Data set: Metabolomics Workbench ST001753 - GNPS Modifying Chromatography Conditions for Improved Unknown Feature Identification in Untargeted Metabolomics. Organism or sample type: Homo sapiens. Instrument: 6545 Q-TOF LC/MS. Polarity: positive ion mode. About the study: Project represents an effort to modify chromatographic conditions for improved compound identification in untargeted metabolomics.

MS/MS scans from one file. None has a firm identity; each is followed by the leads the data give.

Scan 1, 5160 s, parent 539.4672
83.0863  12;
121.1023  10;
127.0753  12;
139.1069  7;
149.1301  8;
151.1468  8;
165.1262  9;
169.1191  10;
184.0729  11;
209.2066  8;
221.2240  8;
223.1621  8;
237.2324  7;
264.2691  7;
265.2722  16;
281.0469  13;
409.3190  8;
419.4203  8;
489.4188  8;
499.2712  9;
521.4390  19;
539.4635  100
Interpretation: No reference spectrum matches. Formula: undetermined. Fragments with one fitting formula: 83.0863 C6H11+.

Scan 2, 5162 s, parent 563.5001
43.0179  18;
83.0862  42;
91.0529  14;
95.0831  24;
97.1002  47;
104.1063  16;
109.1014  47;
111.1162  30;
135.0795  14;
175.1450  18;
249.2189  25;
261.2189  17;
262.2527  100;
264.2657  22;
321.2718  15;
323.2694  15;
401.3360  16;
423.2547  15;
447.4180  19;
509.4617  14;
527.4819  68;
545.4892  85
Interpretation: Peaks explained: 545.4892 C36H65O3+, 527.4819 C36H63O2+, 111.1162 C8H15+, 109.1014 C8H13+, 97.1002 C7H13+, 83.0862 C6H11+. Best ion formula, uncertain: C36H67O4+.

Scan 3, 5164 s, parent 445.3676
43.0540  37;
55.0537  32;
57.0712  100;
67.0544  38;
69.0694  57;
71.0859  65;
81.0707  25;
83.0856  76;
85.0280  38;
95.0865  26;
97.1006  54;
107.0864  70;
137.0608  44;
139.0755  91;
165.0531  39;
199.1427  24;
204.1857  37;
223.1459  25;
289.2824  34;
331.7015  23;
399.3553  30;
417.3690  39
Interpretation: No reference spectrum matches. Formula: undetermined. Fragments with one fitting formula: 107.0864 C8H11+, 83.0856 C6H11+, 71.0859 C5H11+.

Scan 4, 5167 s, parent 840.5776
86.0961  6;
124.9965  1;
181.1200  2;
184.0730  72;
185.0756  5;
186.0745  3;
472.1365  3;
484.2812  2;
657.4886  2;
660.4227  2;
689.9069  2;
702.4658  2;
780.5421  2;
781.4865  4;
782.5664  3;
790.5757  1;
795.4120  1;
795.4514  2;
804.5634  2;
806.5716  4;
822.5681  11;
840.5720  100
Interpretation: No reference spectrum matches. Formula: undetermined. Losses from the precursor: H2O to 822.5681. Fragments with one fitting formula: 86.0961 C5H12N+.

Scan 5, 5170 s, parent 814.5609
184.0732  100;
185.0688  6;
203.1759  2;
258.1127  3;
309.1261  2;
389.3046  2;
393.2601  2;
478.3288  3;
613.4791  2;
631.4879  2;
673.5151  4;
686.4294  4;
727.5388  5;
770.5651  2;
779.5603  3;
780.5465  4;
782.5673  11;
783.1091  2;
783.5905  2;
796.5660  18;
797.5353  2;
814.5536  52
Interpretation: Best ion formula, uncertain: C44H81NO10P+. Likely class: Glycerophospholipids. (p = 0.74)

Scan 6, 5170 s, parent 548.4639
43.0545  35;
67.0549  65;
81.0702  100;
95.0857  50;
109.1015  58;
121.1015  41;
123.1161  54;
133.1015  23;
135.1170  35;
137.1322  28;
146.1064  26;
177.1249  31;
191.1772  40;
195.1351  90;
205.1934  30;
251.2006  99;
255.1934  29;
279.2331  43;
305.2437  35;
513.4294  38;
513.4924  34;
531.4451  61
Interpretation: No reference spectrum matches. Formula: undetermined. Losses from the precursor: H2O + NH3 to 513.4294. Fragments with one fitting formula: 109.1015 C8H13+, 81.0702 C6H9+, 67.0549 C5H7+.

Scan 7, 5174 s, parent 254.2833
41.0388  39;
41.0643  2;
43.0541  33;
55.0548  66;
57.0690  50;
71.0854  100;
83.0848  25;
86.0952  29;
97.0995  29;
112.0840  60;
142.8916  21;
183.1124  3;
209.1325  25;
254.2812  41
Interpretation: C17H36N+; most likely C17H35N as [M+H]+. No structure assigned. (p = 0.74).
Chance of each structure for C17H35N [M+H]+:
- Solenopsin, CCCCCCCCCCCC1CCCC(C)N1, p=43%
- other, p=57%

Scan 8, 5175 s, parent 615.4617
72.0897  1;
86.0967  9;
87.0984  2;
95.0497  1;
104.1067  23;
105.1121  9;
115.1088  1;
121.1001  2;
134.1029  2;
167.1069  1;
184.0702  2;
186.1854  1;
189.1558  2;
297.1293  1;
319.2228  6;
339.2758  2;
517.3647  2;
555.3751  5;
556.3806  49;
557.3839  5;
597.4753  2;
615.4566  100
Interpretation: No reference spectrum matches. Formula: undetermined. Fragments with one fitting formula: 104.1067 C5H14NO+, 86.0967 C5H12N+.

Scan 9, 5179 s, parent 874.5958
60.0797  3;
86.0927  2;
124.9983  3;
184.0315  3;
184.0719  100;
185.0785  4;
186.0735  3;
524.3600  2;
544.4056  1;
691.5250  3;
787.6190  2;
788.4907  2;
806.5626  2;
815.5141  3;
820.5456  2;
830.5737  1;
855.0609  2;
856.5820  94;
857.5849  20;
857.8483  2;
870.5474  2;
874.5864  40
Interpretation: Fragments: 856.5820 C50H83NO8P+, 184.0719 C5H15NO4P+. A weak lead: PC 42:8;O, C50H84NO9P, [M+H]+. (p = 0.63)

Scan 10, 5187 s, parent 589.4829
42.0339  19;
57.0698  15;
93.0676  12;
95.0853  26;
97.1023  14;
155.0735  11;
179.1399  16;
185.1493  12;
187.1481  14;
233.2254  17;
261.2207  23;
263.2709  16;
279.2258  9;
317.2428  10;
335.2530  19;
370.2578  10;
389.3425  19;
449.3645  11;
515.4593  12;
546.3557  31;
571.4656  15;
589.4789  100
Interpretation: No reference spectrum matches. Formula: undetermined. Fragments with one fitting formula: 95.0853 C7H11+, 57.0698 C4H9+, 42.0339 C2H4N+.

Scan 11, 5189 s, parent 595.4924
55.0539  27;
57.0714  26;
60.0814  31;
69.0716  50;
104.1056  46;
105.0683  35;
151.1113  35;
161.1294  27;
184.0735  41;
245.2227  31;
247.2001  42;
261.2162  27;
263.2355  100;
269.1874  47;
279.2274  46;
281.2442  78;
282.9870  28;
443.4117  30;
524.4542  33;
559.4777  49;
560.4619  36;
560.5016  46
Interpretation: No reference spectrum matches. Formula: undetermined. Fragments with one fitting formula: 104.1056 C5H14NO+, 60.0814 C3H10N+, 55.0539 C4H7+.

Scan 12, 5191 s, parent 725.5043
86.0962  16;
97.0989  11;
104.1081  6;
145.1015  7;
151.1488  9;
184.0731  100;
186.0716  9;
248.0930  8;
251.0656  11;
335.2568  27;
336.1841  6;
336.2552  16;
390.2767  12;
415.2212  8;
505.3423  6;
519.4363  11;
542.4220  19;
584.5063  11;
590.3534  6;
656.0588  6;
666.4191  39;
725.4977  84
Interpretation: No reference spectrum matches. Formula: undetermined. Fragments with one fitting formula: 151.1488 C11H19+, 145.1015 C11H13+, 86.0962 C5H12N+.

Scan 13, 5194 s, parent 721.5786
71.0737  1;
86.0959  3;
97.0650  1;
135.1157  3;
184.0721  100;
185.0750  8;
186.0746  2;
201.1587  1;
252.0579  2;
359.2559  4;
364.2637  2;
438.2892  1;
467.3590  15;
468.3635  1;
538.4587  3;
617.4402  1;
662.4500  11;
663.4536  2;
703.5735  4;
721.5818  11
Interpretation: Fragment formulas: 467.3590 C23H52N2O5P+, 184.0721 C5H15NO4P+. C39H82N2O7P+; most likely C39H81N2O7P as [M+H]+. No structure assigned. (p = 0.71)

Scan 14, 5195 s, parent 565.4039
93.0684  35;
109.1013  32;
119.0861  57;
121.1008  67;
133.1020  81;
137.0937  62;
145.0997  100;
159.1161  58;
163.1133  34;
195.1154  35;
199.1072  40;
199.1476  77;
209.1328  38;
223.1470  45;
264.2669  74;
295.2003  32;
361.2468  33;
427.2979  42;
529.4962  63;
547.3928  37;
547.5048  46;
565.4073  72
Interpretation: Fragments: 199.1476 C15H19+, 159.1161 C12H15+, 145.0997 C11H13+, 133.1020 C10H13+, 121.1008 C9H13+, 119.0861 C9H11+. Best ion formula, uncertain: C40H53O2+. Likely class: Prenol lipids. (p = 0.81).
Chance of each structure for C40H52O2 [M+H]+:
- Alloxanthin, CC(C#CC1=C(C)CC(O)CC1(C)C)=CC=CC(C)=CC=CC=C(C)C=CC=C(C)C#CC1=C(C)CC(O)CC1(C)C, p=14%
- other, p=86%

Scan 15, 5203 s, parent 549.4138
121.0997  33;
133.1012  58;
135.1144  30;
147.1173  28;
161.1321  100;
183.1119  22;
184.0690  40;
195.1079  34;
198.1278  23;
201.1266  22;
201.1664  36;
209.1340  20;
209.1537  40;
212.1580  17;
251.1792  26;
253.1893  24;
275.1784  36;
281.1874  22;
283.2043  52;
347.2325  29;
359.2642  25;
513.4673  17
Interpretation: Fragments: 283.2043 C20H27O+, 275.1784 C21H23+, 209.1537 C13H21O2+, 161.1321 C12H17+, 133.1012 C10H13+, 121.0997 C9H13+. Best ion formula, uncertain: C33H57O6+.

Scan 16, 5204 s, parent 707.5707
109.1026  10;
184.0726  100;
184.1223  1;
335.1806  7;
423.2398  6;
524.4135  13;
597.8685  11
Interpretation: A weak lead: PC O-30:1, C38H76NO7P, [M+NH4]+. (p = 0.57)

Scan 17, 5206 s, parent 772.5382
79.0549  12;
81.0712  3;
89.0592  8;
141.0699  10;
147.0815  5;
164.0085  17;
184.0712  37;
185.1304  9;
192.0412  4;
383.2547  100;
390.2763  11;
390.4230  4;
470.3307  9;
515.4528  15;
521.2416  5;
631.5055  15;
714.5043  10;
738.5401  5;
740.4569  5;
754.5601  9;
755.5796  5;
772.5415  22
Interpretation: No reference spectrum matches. Formula: undetermined. Fragments with one fitting formula: 141.0699 C11H9+, 89.0592 C4H9O2+, 79.0549 C6H7+.

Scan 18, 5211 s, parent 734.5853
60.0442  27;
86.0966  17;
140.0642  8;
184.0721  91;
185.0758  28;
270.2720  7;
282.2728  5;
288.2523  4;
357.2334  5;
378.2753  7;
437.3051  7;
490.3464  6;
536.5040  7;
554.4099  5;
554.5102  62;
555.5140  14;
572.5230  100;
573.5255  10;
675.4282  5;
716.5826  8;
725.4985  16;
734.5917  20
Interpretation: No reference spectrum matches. Formula: undetermined. Fragments with one fitting formula: 86.0966 C5H12N+, 60.0442 C2H6NO+.

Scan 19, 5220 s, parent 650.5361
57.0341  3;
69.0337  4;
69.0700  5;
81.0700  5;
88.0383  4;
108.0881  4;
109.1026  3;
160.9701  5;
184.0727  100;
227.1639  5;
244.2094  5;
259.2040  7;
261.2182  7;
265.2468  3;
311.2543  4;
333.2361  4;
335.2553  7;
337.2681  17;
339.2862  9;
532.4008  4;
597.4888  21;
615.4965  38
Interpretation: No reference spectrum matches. Formula: undetermined. Losses from the precursor: H2O + NH3 to 615.4965. Fragments with one fitting formula: 81.0700 C6H9+, 69.0700 C5H9+.

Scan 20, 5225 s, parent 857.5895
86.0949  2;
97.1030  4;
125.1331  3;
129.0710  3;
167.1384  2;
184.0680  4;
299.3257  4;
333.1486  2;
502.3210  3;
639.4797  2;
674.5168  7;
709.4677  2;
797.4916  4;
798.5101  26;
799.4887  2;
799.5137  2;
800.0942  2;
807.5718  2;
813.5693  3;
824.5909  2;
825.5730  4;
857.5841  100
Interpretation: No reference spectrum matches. Formula: undetermined. Fragments with one fitting formula: 125.1331 C9H17+.

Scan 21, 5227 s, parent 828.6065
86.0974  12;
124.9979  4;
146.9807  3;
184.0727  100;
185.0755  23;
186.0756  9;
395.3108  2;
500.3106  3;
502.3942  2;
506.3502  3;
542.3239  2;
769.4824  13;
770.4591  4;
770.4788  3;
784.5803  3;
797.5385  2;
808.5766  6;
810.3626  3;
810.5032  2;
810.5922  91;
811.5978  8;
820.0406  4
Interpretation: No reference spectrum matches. Formula: undetermined. Losses from the precursor: H2O to 810.5922. Fragments with one fitting formula: 86.0974 C5H12N+.

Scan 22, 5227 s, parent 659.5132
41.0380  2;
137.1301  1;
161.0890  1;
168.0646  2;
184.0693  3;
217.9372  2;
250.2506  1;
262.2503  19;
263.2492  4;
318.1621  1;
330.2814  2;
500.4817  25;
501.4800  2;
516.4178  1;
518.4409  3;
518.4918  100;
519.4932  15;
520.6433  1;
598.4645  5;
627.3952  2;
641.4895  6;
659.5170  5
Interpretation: Assigned ions: 518.4918 C34H64NO2+, 500.4817 C34H62NO+, 262.2503 C18H32N+. A weak lead: PE-Cer 34:2;O2, C36H71N2O6P, [M+H]+. (p = 0.50)
